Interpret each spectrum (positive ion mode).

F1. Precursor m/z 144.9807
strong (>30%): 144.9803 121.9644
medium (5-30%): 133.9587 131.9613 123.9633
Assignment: Reads as inorganic or metal-containing ion. This scan alone may not settle the call. Retention 14.3 min.

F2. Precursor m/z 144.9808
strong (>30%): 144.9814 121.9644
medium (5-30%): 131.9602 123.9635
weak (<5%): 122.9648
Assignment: Reads as inorganic or metal-containing ion. This scan alone may not settle the call. Retention 14.2 min.

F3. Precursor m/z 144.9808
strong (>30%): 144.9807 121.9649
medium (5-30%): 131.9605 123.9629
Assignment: Reads as inorganic or metal-containing ion. Retention 14.5 min.

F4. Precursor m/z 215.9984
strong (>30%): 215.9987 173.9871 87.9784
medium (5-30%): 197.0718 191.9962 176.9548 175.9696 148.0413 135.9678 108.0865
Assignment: Reads as inorganic or metal-containing ion. This scan alone may not settle the call. Retention 14.2 min.

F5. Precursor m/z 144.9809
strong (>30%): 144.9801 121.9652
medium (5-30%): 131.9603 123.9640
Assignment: Reads as inorganic or metal-containing ion. Retention 14.3 min.

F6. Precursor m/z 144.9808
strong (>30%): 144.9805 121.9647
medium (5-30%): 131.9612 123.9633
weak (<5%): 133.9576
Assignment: Reads as inorganic or metal-containing ion. This scan alone may not settle the call. Retention 14.3 min.

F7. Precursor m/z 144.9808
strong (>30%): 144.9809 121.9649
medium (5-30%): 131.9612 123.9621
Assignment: Reads as inorganic or metal-containing ion. This scan alone may not settle the call. Retention 14.2 min.

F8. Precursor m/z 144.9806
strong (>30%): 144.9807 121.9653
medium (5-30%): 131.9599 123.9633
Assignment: Reads as inorganic or metal-containing ion. This scan alone may not settle the call. Retention 14.3 min.

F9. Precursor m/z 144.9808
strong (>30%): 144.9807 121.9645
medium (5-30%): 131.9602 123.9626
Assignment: Reads as inorganic or metal-containing ion. This scan alone may not settle the call. Retention 14.4 min.

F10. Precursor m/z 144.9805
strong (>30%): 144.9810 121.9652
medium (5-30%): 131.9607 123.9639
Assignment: Reads as inorganic or metal-containing ion. This scan alone may not settle the call. Retention 14.1 min.

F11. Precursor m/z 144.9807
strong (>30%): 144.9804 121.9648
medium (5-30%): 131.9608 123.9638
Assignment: Reads as inorganic or metal-containing ion. This scan alone may not settle the call. Retention 14.3 min.

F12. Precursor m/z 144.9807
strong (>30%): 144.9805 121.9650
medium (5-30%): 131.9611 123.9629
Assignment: Reads as inorganic or metal-containing ion. This scan alone may not settle the call. Retention 14.6 min.

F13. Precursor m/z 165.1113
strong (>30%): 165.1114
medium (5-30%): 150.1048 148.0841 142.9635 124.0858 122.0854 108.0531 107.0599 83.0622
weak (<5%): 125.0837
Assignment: Best ion formula, uncertain: C6H14N4Na+. This scan alone may not settle the call. Retention 14.6 min.

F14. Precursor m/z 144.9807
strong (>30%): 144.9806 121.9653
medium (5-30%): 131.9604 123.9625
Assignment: Reads as inorganic or metal-containing ion. Retention 14.2 min.

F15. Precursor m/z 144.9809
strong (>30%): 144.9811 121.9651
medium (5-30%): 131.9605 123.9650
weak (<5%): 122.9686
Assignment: Reads as inorganic or metal-containing ion. Retention 14.2 min.

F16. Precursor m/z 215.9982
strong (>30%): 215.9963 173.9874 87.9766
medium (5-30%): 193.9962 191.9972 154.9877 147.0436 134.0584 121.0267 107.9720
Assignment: Reads as inorganic or metal-containing ion. This scan alone may not settle the call. Retention 14.2 min.

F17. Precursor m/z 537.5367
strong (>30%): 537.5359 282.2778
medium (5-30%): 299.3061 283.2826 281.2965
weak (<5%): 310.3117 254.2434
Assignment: [M+H]+ of C34H68N2O2; a weak lead is N-[2-(hexadecanoylamino)ethyl]hexadecanamide, CCCCCCCCCCCCCCCC(=O)NCCNC(=O)CCCCCCCCCCCCCCC or something close to it. Retention 14.2 min.
Peaks:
  281.2965: C18H37N2+
  282.2778: C18H36NO+
  299.3061: C18H39N2O+
  537.5359: C34H69N2O2+ precursor
Structure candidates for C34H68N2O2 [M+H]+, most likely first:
  N-[2-(hexadecanoylamino)ethyl]hexadecanamide, CCCCCCCCCCCCCCCC(=O)NCCNC(=O)CCCCCCCCCCCCCCC (66%)
  something else (34%)

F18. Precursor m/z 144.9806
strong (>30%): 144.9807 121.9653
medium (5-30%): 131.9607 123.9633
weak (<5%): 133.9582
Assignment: Reads as inorganic or metal-containing ion. This scan alone may not settle the call. Retention 14.2 min.

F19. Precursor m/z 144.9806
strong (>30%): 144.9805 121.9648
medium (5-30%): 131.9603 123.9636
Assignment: Reads as inorganic or metal-containing ion. This scan alone may not settle the call. Retention 14.5 min.

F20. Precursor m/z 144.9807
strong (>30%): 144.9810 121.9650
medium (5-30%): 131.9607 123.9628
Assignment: Reads as inorganic or metal-containing ion. Retention 14.4 min.

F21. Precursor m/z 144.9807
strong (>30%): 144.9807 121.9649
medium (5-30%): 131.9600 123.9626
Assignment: Reads as inorganic or metal-containing ion. This scan alone may not settle the call. Retention 14.6 min.

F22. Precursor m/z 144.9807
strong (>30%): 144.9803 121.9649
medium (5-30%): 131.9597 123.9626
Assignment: Reads as inorganic or metal-containing ion. This scan alone may not settle the call. Retention 14.4 min.

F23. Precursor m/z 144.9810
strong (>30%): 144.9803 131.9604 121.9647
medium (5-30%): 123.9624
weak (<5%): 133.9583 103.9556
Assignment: Reads as inorganic or metal-containing ion. Retention 14.1 min.

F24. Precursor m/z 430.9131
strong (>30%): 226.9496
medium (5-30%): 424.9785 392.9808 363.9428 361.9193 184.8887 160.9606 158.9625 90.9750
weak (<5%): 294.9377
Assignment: Reads as inorganic or metal-containing ion. Retention 14.5 min.

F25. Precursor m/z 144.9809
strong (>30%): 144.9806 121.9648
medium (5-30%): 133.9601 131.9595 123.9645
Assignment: Reads as inorganic or metal-containing ion. This scan alone may not settle the call. Retention 14.2 min.

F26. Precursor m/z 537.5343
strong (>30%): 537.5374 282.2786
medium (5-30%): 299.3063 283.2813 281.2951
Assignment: [M+H]+ of C34H68N2O2; a weak lead is N-[2-(hexadecanoylamino)ethyl]hexadecanamide, CCCCCCCCCCCCCCCC(=O)NCCNC(=O)CCCCCCCCCCCCCCC or something close to it. Retention 14.3 min.
Peaks:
  281.2951: C18H37N2+
  282.2786: C18H36NO+
  299.3063: C18H39N2O+
  537.5374: C34H69N2O2+ precursor
Structure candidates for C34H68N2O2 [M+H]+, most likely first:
  N-[2-(hexadecanoylamino)ethyl]hexadecanamide, CCCCCCCCCCCCCCCC(=O)NCCNC(=O)CCCCCCCCCCCCCCC (67%)
  something else (33%)

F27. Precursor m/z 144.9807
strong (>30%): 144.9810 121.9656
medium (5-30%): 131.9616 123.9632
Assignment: Reads as inorganic or metal-containing ion. Retention 14.2 min.

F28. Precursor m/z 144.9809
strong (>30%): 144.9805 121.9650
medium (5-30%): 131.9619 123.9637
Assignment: Reads as inorganic or metal-containing ion. Retention 14.3 min.

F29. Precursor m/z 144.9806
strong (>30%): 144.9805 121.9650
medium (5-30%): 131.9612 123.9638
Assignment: Reads as inorganic or metal-containing ion. This scan alone may not settle the call. Retention 14.5 min.

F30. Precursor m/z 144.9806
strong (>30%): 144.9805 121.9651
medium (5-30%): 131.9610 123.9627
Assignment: Reads as inorganic or metal-containing ion. This scan alone may not settle the call. Retention 14.4 min.

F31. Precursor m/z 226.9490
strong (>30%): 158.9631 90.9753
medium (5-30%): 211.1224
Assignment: Probably not a sample metabolite as such: salt cluster ion, C3HO4F3Na3+. This scan alone may not settle the call. Retention 14.5 min.

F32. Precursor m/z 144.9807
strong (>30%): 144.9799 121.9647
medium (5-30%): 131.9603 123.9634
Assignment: Reads as inorganic or metal-containing ion. This scan alone may not settle the call. Retention 14.5 min.

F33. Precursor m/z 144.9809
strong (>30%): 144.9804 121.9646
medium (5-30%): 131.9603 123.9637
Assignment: Reads as inorganic or metal-containing ion. Retention 14.2 min.

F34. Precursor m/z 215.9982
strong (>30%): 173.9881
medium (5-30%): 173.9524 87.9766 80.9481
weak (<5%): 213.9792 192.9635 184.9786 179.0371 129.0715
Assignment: Reads as inorganic or metal-containing ion. This scan alone may not settle the call. Retention 14.2 min.

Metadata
Species: Citrus sinensis
Mass spectrometer: maXis 4G
Study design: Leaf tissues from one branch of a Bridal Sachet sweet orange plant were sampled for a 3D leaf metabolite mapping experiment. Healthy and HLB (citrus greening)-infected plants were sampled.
Sample metadata: material: leaf; extract: ethanol (100%)
Study: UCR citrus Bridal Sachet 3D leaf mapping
